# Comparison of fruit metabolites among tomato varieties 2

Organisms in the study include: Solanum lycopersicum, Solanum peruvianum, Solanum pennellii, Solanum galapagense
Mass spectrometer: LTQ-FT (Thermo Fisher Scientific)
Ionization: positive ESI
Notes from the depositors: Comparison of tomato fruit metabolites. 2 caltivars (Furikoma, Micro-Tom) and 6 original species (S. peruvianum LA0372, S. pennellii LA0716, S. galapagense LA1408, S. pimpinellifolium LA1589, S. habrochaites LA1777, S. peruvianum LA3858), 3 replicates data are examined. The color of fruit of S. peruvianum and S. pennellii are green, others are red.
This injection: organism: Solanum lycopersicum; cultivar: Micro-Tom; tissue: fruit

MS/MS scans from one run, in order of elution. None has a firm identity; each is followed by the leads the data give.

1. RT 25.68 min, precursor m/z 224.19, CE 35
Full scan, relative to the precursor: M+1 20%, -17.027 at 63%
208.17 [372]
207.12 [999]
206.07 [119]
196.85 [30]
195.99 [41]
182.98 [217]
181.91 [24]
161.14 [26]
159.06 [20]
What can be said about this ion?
Tentative composition C10H26NO4+. This ion alone may not settle the call.

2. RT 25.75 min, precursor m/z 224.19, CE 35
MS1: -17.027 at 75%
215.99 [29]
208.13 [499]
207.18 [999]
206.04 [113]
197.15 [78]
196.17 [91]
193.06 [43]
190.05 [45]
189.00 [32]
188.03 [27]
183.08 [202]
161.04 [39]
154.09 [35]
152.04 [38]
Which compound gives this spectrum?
Tentative composition C10H26NO4+. This ion alone may not settle the call.

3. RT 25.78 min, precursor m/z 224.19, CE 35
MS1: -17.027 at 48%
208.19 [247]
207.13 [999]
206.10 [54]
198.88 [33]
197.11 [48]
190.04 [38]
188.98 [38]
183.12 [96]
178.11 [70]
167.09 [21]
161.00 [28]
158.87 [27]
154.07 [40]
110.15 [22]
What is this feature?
Tentative composition C10H26NO4+. This ion alone may not settle the call.
